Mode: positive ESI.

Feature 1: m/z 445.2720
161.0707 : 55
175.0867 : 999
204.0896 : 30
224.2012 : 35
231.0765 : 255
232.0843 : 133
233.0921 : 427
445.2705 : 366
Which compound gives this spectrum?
Formula candidates: C21H43NaO6P+ (score 0.14, explains 82%). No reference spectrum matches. tR 3856 s.

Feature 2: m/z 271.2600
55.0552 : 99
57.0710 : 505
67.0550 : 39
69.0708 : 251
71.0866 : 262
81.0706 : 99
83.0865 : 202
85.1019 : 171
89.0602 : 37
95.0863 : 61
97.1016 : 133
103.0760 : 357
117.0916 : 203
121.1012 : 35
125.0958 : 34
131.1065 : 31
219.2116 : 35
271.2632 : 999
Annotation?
Fragments with one fitting formula: 69.0708 C5H9+, 67.0550 C5H7+. Formula: undetermined. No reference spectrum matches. tR 3866 s.

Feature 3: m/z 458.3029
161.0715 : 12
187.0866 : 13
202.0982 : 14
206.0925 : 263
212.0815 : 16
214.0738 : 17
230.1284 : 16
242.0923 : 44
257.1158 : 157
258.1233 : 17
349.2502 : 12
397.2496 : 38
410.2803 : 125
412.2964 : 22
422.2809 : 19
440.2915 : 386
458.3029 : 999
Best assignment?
Formula candidates: C22H46NNaO5P+ (score 0.13, explains 80%). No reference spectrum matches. tR 3857 s.

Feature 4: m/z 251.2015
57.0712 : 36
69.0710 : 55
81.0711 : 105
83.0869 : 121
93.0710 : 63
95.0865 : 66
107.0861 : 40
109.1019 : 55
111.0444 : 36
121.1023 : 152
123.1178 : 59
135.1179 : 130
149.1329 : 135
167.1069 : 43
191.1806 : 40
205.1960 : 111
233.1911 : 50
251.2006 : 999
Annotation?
Likely formula C16H26O2 ([M+H]+, ion C16H27O2+). tR 3852 s.
Structure candidates for C16H26O2 [M+H]+, most likely first: Sclareolide, CC1(C)CCCC2(C)C1CCC1(C)OC(=O)CC12 (0.11); other (0.89)
Assigned peaks: 251.2006 precursor; 233.1911 C16H25O+ (H2O lost); 205.1960 C15H25+ (CH2O2 lost); 191.1806 C14H23+ (C2H4O2 lost); 167.1069 C10H15O2+ (C6H12 lost); 149.1329 C11H17+; 135.1179 C10H15+; 123.1178 C9H15+; 121.1023 C9H13+; 111.0444 C6H7O2+; 109.1019 C8H13+; 107.0861 C8H11+; 95.0865 C7H11+; 93.0710 C7H9+; 83.0869 C6H11+; 81.0711 C6H9+; 69.0710 C5H9+; 57.0712 C4H9+

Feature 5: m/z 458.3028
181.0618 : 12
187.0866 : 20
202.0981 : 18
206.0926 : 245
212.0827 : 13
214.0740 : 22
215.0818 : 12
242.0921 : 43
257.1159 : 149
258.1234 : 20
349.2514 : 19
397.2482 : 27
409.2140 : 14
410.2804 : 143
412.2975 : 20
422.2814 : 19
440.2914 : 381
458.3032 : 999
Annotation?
Composition C26H40N3O4+; not identified further. tR 3860 s.

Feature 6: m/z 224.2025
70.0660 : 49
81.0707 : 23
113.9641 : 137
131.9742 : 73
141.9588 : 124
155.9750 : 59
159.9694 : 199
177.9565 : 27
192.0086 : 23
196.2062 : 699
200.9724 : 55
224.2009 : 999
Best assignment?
Ion formula probably C14H26NO+. This scan alone may not settle the call. tR 3878 s.
Assigned peaks: 224.2009 precursor; 196.2062 C13H26N+ (CO lost); 70.0660 C4H8N+

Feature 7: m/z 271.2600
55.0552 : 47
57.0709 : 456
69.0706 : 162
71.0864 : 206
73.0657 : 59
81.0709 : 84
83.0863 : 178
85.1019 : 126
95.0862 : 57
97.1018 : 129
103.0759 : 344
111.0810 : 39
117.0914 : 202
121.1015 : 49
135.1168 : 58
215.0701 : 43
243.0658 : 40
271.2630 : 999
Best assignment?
Fragments with one fitting formula: 71.0864 C5H11+, 69.0706 C5H9+. Formula: undetermined. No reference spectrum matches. tR 3868 s.

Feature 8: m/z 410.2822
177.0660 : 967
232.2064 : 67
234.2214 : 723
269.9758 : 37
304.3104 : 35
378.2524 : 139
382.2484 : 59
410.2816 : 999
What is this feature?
Ion formula probably C25H36N3O2+. tR 3854 s.
Assigned peaks: 410.2816 precursor; 232.2064 C16H26N+; 177.0660 C9H9N2O2+

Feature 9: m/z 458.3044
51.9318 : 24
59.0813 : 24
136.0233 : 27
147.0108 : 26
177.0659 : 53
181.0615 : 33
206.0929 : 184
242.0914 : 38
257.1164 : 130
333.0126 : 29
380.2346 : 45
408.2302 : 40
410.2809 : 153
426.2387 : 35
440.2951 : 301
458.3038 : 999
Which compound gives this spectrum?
Composition C26H40N3O4+; not identified further. tR 3872 s.

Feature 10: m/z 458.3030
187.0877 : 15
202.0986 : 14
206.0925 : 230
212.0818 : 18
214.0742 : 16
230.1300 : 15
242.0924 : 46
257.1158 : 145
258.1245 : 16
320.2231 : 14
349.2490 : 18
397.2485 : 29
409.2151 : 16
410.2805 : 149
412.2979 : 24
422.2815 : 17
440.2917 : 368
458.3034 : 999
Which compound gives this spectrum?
Formula candidates: C22H46NNaO5P+ (score 0.15, explains 80%). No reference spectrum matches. tR 3862 s.

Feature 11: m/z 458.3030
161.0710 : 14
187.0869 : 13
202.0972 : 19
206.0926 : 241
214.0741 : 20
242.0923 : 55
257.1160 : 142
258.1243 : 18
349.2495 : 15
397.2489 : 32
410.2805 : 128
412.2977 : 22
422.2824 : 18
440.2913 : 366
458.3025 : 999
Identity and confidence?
Composition C26H40N3O4+; not identified further. tR 3853 s.

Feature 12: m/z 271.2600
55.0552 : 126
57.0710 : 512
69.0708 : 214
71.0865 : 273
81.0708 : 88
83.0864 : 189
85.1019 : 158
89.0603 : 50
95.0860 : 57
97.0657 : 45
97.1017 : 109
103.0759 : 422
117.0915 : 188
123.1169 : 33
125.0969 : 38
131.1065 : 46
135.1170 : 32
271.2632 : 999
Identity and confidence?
Fragments with one fitting formula: 69.0708 C5H9+. Formula: undetermined. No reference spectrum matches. tR 3865 s.

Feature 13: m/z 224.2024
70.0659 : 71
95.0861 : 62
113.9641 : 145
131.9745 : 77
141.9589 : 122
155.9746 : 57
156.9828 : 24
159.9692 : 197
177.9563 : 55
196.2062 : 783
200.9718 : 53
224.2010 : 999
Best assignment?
Composition C14H26NO+; not identified further. This scan alone may not settle the call. tR 3884 s.
Assigned peaks: 224.2010 precursor; 196.2062 C13H26N+ (CO lost); 95.0861 C7H11+; 70.0659 C4H8N+

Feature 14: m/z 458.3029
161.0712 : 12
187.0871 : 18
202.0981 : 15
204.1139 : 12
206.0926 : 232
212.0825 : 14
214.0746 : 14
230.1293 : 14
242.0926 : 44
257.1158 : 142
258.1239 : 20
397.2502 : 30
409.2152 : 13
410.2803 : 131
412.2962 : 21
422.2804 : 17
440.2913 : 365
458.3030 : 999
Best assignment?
Composition C26H40N3O4+; not identified further. tR 3856 s.

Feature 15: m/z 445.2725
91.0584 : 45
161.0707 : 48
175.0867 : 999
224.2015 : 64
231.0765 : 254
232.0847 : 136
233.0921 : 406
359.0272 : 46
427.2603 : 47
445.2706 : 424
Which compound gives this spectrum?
Formula candidates: C21H43NaO6P+ (score 0.11, explains 74%). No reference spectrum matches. tR 3870 s.

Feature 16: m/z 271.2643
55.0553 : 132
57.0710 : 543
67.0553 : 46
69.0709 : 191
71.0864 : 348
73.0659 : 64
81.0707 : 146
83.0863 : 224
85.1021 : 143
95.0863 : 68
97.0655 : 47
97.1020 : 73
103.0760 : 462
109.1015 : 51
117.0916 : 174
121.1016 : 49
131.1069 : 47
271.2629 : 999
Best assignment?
Fragments with one fitting formula: 117.0916 C6H13O2+, 103.0760 C5H11O2+, 97.1020 C7H13+, 85.1021 C6H13+, 83.0863 C6H11+, 71.0864 C5H11+. Formula: undetermined. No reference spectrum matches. tR 3856 s.

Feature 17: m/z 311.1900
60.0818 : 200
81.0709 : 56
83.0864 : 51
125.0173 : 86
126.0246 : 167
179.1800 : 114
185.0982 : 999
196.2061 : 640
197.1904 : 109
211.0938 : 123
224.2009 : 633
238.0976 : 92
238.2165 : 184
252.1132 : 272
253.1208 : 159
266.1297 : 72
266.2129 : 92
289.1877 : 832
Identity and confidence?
Fragments with one fitting formula: 83.0864 C6H11+, 81.0709 C6H9+. Formula: undetermined. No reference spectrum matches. tR 3884 s.

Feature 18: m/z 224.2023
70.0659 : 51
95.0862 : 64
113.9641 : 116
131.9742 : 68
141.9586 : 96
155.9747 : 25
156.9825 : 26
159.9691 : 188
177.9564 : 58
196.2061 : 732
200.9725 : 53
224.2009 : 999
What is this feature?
Ion formula probably C14H26NO+. This scan alone may not settle the call. tR 3881 s.
Assigned peaks: 224.2009 precursor; 196.2061 C13H26N+ (CO lost); 95.0862 C7H11+; 70.0659 C4H8N+

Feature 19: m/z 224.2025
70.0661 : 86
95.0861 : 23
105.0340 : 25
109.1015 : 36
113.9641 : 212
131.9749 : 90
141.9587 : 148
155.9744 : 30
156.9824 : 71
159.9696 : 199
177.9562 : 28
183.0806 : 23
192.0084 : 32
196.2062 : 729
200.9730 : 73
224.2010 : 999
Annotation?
Ion formula probably C14H26NO+. This scan alone may not settle the call. tR 3875 s.
Assigned peaks: 224.2010 precursor; 196.2062 C13H26N+ (CO lost); 109.1015 C8H13+; 70.0661 C4H8N+

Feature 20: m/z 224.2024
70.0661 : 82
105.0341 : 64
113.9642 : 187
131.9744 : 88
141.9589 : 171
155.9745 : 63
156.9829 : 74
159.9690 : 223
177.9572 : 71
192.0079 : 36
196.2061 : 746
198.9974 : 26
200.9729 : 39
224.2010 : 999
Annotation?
Ion formula probably C14H26NO+. This scan alone may not settle the call. tR 3877 s.

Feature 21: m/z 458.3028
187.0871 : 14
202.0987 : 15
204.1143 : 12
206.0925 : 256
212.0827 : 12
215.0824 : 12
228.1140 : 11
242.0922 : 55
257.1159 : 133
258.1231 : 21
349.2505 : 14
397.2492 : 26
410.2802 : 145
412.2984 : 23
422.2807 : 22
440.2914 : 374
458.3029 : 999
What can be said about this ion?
Composition C26H40N3O4+; not identified further. tR 3854 s.

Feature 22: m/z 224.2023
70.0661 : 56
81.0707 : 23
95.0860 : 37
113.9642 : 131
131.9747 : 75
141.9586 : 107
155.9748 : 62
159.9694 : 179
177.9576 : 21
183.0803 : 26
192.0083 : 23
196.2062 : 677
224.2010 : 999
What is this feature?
Composition C14H26NO+; not identified further. This scan alone may not settle the call. tR 3882 s.
Assigned peaks: 224.2010 precursor; 196.2062 C13H26N+ (CO lost); 95.0860 C7H11+; 70.0661 C4H8N+

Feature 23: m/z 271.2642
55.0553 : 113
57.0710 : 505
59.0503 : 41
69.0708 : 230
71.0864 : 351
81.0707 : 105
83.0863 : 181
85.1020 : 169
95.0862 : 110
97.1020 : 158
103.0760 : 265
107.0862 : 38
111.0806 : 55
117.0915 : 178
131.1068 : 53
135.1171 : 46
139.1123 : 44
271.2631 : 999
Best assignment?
Fragments with one fitting formula: 117.0915 C6H13O2+, 103.0760 C5H11O2+, 97.1020 C7H13+, 85.1020 C6H13+, 83.0863 C6H11+, 71.0864 C5H11+, 69.0708 C5H9+. Formula: undetermined. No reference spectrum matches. tR 3854 s.

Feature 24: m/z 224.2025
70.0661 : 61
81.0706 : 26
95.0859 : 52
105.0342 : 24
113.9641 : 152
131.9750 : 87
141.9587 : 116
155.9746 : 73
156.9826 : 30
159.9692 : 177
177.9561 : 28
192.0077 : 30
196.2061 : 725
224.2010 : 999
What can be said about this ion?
Ion formula probably C14H26NO+. This scan alone may not settle the call. tR 3880 s.
Assigned peaks: 224.2010 precursor; 196.2061 C13H26N+ (CO lost); 95.0859 C7H11+; 70.0661 C4H8N+

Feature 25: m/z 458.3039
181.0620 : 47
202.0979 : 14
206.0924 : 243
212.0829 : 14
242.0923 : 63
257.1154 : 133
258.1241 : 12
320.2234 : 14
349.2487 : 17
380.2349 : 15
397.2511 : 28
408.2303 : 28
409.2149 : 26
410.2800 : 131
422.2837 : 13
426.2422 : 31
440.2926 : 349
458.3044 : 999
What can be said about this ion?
Ion formula probably C26H40N3O4+. This spectrum alone may not be enough to confirm it. tR 3867 s.

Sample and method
Species: Streptomyces coelicolor
Acquired on: Diones UltiMate 3000
Preparation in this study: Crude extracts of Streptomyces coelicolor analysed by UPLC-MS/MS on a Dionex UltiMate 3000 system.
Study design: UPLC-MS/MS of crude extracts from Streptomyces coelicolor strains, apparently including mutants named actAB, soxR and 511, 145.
Dataset: Streptomyces data August 2019
